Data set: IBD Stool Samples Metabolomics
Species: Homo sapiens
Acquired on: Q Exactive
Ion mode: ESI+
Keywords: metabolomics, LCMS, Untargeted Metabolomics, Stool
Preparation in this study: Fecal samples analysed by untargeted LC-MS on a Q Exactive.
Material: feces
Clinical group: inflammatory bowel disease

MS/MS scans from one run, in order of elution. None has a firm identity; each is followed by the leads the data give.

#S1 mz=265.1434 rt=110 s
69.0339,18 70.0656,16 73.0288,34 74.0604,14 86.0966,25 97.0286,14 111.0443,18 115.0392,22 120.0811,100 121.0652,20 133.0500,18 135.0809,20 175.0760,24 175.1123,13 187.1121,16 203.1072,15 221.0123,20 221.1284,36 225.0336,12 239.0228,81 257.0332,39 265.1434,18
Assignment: Small ions: 135.0809 C9H11O+, 133.0500 C5H9O4+, 121.0652 C8H9O+, 120.0811 C8H10N+, 115.0392 C5H7O3+, 111.0443 C6H7O2+, 97.0286 C5H5O2+, 86.0966 C5H12N+, 74.0604 C3H8NO+, 73.0288 C3H5O2+, 70.0656 C4H8N+, 69.0339 C4H5O+. Commonly read as 120.0811 (phenylalanine immonium), 86.0966 (leucine or isoleucine immonium), 70.0656 (proline immonium), though other structures fit. No formula scored well. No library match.

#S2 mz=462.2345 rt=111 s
70.0655,9 72.0811,38 84.0447,9 86.0967,19 102.0552,8 130.0655,13 132.0813,9 135.0808,11[C9H11O+] 148.0608,24 157.0609,13 159.0919,11 165.0912,8[C10H13O2+] 175.0757,10[C11H11O2+] 187.0872,11 203.1071,15[C13H15O2+] 215.1392,18 229.1228,10[C15H17O2+] 247.1331,33[C15H19O3+] 265.1437,100[C15H21O4+ loss of C6H15NO6] 266.1469,19 270.1236,14 288.1351,8
Assignment: The ion is C21H36NO10+. A better scan would help confirm this. (p = 0.92)

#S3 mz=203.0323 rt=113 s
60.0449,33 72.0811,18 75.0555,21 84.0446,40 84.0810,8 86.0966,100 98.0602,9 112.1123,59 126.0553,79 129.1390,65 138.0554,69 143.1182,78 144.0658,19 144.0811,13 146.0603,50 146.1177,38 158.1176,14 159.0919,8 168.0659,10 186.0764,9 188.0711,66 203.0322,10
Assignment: Small ions: 126.0553 C6H8NO2+, 98.0602 C5H8NO+, 84.0446 C4H6NO+, 75.0555 C2H7N2O+, 60.0449 C2H6NO+. Commonly read as 84.0446 (glutamate or glutamine fragment), though other structures fit. No formula scored well. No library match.

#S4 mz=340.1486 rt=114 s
70.0655,9[C4H8N+] 86.0966,5[C5H12N+] 116.0709,8[C5H10NO2+] 128.0322,10[C3H7NNaO3+] 140.0322,5[C4H7NNaO3+] 144.0810,5[C10H10N+ loss of C3H13N2NaO6] 209.0538,6[C7H10N2NaO4+ loss of C6H13NO2] 227.0640,100[C7H12N2NaO5+ loss of C6H11NO] 228.0678,6 241.1160,6[C9H18N2NaO4+ loss of C4H5NO2] 340.1482,54[C13H23N3NaO6+ precursor]
Assignment: C13H23N3NaO6+; most likely C13H23N3O6 as [M+Na]+. No structure assigned. Another ion of the same compound would help confirm this. (p = 0.89)

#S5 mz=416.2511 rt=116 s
70.0655,67[C4H8N+] 72.0811,100[C4H10N+] 84.0446,14[C4H6NO+] 84.0810,17[C5H10N+] 86.0966,92[C5H12N+] 87.0554,17[C3H7N2O+] 102.0551,10[C4H8NO2+] 111.0444,10[C6H7O2+] 114.0916,14[C6H12NO+] 116.0709,28[C5H10NO2+] 129.1025,14[C6H13N2O+] 132.1024,10[C6H14NO2+] 136.0763,10[C8H10NO+] 142.0869,10[C7H12NO2+] 159.0767,10[C6H11N2O3+] 187.0721,12[C7H11N2O4+] 189.1239,13[C8H17N2O3+] 201.1240,12[C9H17N2O3+] 214.1190,49[C9H16N3O3+] 229.1187,19[C10H17N2O4+ loss of C8H17N3O2] 229.1546,43[C11H21N2O3+ loss of C7H13N3O3] 230.1137,16[C9H16N3O4+ loss of C9H18N2O2]
Assignment: Best ion formula, uncertain: C18H34N5O6+. (p = 0.74)

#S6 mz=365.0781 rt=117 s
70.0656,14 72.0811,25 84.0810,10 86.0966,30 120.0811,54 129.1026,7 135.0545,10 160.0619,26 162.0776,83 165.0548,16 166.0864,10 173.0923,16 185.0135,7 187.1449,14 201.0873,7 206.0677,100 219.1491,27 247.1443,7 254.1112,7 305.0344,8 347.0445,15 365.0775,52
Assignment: Small ions: 173.0923 C7H13N2O3+, 162.0776 C7H8N5+, 160.0619 C7H6N5+, 129.1026 C6H13N2O+, 120.0811 C8H10N+, 86.0966 C5H12N+, 84.0810 C5H10N+, 72.0811 C4H10N+, 70.0656 C4H8N+. Commonly read as 120.0811 (phenylalanine immonium), 86.0966 (leucine or isoleucine immonium), though other structures fit. No formula scored well. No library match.

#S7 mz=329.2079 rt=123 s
70.0655,45[C4H8N+] 72.0811,26[C4H10N+] 74.0604,9[C3H8NO+] 84.0810,15[C5H10N+] 85.0286,10[C4H5O2+] 86.0966,66[C5H12N+] 103.0392,14[C4H7O3+] 110.0714,13 116.0709,94[C5H10NO2+] 123.0442,18[C7H7O2+] 129.1026,9[C6H13N2O+] 130.0867,9[C6H12NO2+ loss of C10H17NO3] 162.1127,18[C7H16NO3+ loss of C9H13NO2] 168.1022,100[C9H14NO2+ loss of C7H15NO3] 169.1057,9 185.1653,13[C10H21N2O+ loss of C6H8O4] 186.1129,21[C9H16NO3+ loss of C7H13NO2] 187.1447,42[C9H19N2O2+ loss of C7H10O3] 215.1394,11[C10H19N2O3+ loss of C6H10O2] 229.1546,14[C11H21N2O3+ loss of C5H8O2] 270.1340,10[C13H20NO5+ loss of C3H9N] 329.2076,75[C16H29N2O5+ precursor]
Assignment: Tentatively CC(C)CC(NC(=O)OC(C)(C)C)C(=O)N1CCCC1C(=O)O or a related isomer (C16H28N2O5, [M+H]+). Class: Carboxylic acids and derivatives. (p = 0.50).
Candidates for C16H28N2O5 [M+H]+, with the chance of each: CC(C)CC(NC(=O)OC(C)(C)C)C(=O)N1CCCC1C(=O)O, p=50%; not listed, p=50%

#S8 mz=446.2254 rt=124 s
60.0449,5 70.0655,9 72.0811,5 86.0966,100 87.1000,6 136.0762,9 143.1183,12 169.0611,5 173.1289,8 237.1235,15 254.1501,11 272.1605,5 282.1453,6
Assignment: Small ions: 173.1289 C8H17N2O2+, 169.0611 C7H9N2O3+, 143.1183 C7H15N2O+, 136.0762 C8H10NO+, 86.0966 C5H12N+, 72.0811 C4H10N+, 70.0655 C4H8N+, 60.0449 C2H6NO+. Commonly read as 86.0966 (leucine or isoleucine immonium), though other structures fit. Formula candidates: C18H32N5O8+, score 0.16. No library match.

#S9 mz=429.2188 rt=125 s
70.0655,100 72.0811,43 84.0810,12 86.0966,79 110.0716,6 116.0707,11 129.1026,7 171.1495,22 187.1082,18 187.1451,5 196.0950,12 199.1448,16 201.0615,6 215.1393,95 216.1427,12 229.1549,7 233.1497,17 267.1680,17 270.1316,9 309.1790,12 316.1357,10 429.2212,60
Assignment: Small ions: 171.1495 C9H19N2O+, 129.1026 C6H13N2O+, 116.0707 C5H10NO2+, 110.0716 C5H8N3+, 86.0966 C5H12N+, 84.0810 C5H10N+, 72.0811 C4H10N+, 70.0655 C4H8N+. Commonly read as 86.0966 (leucine or isoleucine immonium), 70.0655 (proline immonium), though other structures fit. No formula scored well. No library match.

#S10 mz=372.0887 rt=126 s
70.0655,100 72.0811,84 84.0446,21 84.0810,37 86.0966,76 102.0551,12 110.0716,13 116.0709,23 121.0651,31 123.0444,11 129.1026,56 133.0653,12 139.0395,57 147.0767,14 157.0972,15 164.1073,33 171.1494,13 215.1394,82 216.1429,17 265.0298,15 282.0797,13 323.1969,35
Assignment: Small ions: 171.1494 C9H19N2O+, 164.1073 C10H14NO+, 157.0972 C7H13N2O2+, 147.0767 C5H11N2O3+, 139.0395 C7H7O3+, 129.1026 C6H13N2O+, 123.0444 C7H7O2+, 121.0651 C8H9O+, 116.0709 C5H10NO2+, 110.0716 C5H8N3+, 102.0551 C4H8NO2+, 86.0966 C5H12N+, 84.0810 C5H10N+, 84.0446 C4H6NO+, 72.0811 C4H10N+, 70.0655 C4H8N+. Commonly read as 86.0966 (leucine or isoleucine immonium), 84.0810 (lysine or pipecolate immonium), 84.0446 (glutamate or glutamine fragment), though other structures fit. No formula scored well. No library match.

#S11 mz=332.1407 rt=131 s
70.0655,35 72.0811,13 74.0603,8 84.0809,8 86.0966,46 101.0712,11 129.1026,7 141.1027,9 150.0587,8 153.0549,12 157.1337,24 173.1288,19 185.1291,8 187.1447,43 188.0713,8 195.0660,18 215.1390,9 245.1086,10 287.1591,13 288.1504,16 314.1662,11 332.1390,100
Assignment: Mass differences fit CO2 to 288.1504. Small ions: 173.1288 C8H17N2O2+, 157.1337 C8H17N2O+, 141.1027 C7H13N2O+, 129.1026 C6H13N2O+, 101.0712 C4H9N2O+, 86.0966 C5H12N+, 84.0809 C5H10N+, 74.0603 C3H8NO+, 72.0811 C4H10N+, 70.0655 C4H8N+. Commonly read as 86.0966 (leucine or isoleucine immonium), 84.0809 (lysine or pipecolate immonium), 70.0655 (proline immonium), though other structures fit. No formula scored well. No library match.

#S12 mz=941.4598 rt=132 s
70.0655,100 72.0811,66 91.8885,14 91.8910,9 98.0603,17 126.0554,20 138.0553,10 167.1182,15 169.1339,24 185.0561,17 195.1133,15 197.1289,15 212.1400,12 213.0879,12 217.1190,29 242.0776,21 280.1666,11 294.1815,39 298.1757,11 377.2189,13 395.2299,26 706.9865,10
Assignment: Small ions: 169.1339 C9H17N2O+, 167.1182 C9H15N2O+, 138.0553 C7H8NO2+, 126.0554 C6H8NO2+, 98.0603 C5H8NO+, 72.0811 C4H10N+, 70.0655 C4H8N+. Commonly read as 70.0655 (proline immonium), though other structures fit. No formula scored well. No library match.

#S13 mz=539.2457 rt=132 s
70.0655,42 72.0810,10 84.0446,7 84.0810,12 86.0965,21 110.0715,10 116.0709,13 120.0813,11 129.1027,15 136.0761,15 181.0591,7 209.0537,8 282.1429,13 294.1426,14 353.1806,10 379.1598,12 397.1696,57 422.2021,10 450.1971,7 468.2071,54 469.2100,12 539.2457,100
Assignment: Small ions: 136.0761 C8H10NO+, 129.1027 C6H13N2O+, 120.0813 C8H10N+, 116.0709 C5H10NO2+, 110.0715 C5H8N3+, 86.0965 C5H12N+, 84.0810 C5H10N+, 84.0446 C4H6NO+, 72.0810 C4H10N+, 70.0655 C4H8N+. Commonly read as 136.0761 (tyrosine immonium), 120.0813 (phenylalanine immonium), 110.0715 (histidine immonium), though other structures fit. No formula scored well. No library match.

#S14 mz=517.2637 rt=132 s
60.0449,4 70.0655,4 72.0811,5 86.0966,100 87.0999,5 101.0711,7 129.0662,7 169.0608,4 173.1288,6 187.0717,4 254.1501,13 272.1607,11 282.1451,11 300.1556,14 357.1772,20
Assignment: Small ions: 173.1288 C8H17N2O2+, 129.0662 C5H9N2O2+, 101.0711 C4H9N2O+, 86.0966 C5H12N+. Commonly read as 86.0966 (leucine or isoleucine immonium), though other structures fit. Formula candidates: C24H38N4NaO7+, score 0.13. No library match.

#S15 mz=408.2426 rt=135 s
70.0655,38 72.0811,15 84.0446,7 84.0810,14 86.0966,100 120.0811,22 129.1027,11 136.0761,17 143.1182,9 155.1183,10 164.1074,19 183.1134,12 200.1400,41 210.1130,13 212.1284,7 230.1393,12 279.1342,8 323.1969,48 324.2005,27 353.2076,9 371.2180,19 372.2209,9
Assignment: Small ions: 164.1074 C10H14NO+, 155.1183 C8H15N2O+, 143.1182 C7H15N2O+, 136.0761 C8H10NO+, 129.1027 C6H13N2O+, 120.0811 C8H10N+, 86.0966 C5H12N+, 84.0810 C5H10N+, 84.0446 C4H6NO+, 72.0811 C4H10N+, 70.0655 C4H8N+. Commonly read as 136.0761 (tyrosine immonium), 120.0811 (phenylalanine immonium), 86.0966 (leucine or isoleucine immonium), though other structures fit. No formula scored well. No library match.
